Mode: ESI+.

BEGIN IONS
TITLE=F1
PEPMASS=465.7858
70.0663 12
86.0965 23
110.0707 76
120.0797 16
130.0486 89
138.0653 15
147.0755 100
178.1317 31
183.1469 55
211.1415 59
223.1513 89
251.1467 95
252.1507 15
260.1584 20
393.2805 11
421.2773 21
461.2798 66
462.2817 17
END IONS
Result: Small ions: 147.0755 C5H11N2O3+, 110.0707 C5H8N3+, 86.0965 C5H12N+. Commonly read as 110.0707 (histidine immonium), 86.0965 (leucine or isoleucine immonium), though other structures fit. Observed at 266 s.

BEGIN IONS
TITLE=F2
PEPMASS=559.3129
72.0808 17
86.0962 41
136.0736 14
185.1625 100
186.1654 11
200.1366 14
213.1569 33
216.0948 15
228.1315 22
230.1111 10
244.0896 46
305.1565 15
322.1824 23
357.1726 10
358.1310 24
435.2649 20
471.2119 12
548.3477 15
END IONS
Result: Small ions: 86.0962 C5H12N+, 72.0808 C4H10N+. Commonly read as 86.0962 (leucine or isoleucine immonium), though other structures fit. Observed at 258 s.

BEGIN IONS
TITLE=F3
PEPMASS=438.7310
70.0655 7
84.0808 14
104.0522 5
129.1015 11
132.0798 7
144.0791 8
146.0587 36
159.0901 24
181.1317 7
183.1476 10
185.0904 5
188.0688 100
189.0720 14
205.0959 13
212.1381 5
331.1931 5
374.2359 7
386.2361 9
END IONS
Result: Small ions: 84.0808 C5H10N+, 70.0655 C4H8N+. Observed at 245 s.

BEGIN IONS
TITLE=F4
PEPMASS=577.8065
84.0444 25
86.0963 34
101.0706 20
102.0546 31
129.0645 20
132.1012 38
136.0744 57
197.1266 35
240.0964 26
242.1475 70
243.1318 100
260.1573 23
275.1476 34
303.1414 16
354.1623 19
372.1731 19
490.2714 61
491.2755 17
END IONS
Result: Small ions: 102.0546 C4H8NO2+, 101.0706 C4H9N2O+, 86.0963 C5H12N+, 84.0444 C4H6NO+. Commonly read as 86.0963 (leucine or isoleucine immonium), 84.0444 (glutamate or glutamine fragment), though other structures fit. Observed at 249 s.

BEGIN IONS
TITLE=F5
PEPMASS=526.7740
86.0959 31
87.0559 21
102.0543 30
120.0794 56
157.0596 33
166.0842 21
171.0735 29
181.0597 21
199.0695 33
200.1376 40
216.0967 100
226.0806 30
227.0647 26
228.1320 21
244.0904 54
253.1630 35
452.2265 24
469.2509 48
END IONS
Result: Small ions: 102.0543 C4H8NO2+, 87.0559 C3H7N2O+, 86.0959 C5H12N+. Commonly read as 86.0959 (leucine or isoleucine immonium), though other structures fit. Observed at 275 s.

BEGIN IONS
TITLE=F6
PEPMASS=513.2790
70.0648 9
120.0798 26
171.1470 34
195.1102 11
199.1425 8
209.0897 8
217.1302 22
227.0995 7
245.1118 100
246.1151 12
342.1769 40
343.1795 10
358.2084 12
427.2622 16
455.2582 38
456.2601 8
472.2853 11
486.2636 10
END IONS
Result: Ion formula probably C26H37N6O5+. The call may need more than this one scan. (p = 0.54). Observed at 259 s.
Possible structures for C26H36N6O5 [M+H]+ (probability): Angiotensin I/II (5-8), CCC(C)C(N)C(=O)NC(Cc1cnc[nH]1)C(=O)N1CCCC1C(=O)NC(Cc1ccccc1)C(=O)O 24%; not listed 76%
Peaks: 358.2084 C15H28N5O5+; 342.1769 C14H24N5O5+; 217.1302 C8H17N4O3+; 120.0798 C8H10N+; 70.0648 C4H8N+

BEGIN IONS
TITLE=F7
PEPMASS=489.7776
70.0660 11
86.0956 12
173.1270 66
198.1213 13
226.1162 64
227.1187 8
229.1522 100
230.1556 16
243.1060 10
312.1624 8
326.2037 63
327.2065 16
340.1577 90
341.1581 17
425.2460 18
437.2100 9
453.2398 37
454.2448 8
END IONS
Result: Small ions: 86.0956 C5H12N+, 70.0660 C4H8N+. Observed at 251 s.

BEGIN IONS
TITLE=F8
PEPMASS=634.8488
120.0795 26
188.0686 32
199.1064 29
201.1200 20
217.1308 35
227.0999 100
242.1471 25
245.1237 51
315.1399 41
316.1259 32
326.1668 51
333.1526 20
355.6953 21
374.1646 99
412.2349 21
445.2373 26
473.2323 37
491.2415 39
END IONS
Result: Unassigned. Observed at 260 s.

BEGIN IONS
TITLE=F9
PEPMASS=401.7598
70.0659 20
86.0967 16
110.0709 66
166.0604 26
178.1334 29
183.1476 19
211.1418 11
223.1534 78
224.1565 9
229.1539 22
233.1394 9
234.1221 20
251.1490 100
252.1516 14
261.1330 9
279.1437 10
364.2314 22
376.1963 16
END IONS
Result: Small ions: 110.0709 C5H8N3+, 86.0967 C5H12N+, 70.0659 C4H8N+. Commonly read as 110.0709 (histidine immonium), 86.0967 (leucine or isoleucine immonium), 70.0659 (proline immonium), though other structures fit. Observed at 276 s.

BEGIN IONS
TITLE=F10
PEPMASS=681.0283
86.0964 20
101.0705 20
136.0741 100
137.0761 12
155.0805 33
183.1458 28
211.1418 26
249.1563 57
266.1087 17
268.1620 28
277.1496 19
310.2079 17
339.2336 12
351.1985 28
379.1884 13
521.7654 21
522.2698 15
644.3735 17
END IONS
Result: Small ions: 101.0705 C4H9N2O+, 86.0964 C5H12N+. Commonly read as 86.0964 (leucine or isoleucine immonium), though other structures fit. Observed at 257 s.

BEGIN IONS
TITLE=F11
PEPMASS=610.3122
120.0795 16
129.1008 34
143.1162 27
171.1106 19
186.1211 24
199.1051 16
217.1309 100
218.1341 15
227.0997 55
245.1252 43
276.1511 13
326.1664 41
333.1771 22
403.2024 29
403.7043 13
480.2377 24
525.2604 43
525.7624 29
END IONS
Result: Unknown. Observed at 252 s.

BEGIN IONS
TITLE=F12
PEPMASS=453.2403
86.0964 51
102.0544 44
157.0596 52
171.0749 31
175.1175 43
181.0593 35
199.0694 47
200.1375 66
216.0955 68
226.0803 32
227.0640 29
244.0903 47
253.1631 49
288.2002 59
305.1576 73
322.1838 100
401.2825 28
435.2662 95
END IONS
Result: Small ions: 102.0544 C4H8NO2+, 86.0964 C5H12N+. Commonly read as 86.0964 (leucine or isoleucine immonium), though other structures fit. Observed at 241 s.

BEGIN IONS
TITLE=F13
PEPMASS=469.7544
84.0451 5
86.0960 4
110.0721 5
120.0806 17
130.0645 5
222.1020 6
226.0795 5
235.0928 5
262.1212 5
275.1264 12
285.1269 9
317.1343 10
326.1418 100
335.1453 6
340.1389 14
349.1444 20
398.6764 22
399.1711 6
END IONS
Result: Small ions: 130.0645 C9H8N+, 120.0806 C8H10N+. Commonly read as 120.0806 (phenylalanine immonium), though other structures fit. Observed at 277 s.

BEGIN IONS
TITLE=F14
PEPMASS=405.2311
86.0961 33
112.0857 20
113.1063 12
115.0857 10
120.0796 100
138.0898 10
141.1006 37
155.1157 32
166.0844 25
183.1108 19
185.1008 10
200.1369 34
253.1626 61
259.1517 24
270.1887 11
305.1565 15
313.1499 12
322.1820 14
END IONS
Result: Small ions: 115.0857 C5H11N2O+, 113.1063 C6H13N2+, 86.0961 C5H12N+. Commonly read as 86.0961 (leucine or isoleucine immonium), though other structures fit. Observed at 271 s.

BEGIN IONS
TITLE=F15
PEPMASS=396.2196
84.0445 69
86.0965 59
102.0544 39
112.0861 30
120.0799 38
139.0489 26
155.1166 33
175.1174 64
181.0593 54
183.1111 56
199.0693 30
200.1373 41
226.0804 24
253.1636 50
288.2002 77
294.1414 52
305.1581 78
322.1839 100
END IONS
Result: Small ions: 120.0799 C8H10N+, 102.0544 C4H8NO2+, 86.0965 C5H12N+, 84.0445 C4H6NO+. Commonly read as 120.0799 (phenylalanine immonium), 86.0965 (leucine or isoleucine immonium), 84.0445 (glutamate or glutamine fragment), though other structures fit. Observed at 242 s.

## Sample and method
Source given for the study: food metagenome
Instrument: maXis
Run details: material: Cheese_cow_semi_hard_or_soft; extract: ethanol-water (19:1); setting: solid material, frozen; method: C18 reverse phase UHPLC, ESI positive, Bruker maXis impact HD
Data set: GFOP - Food - Beverage - Data set 1
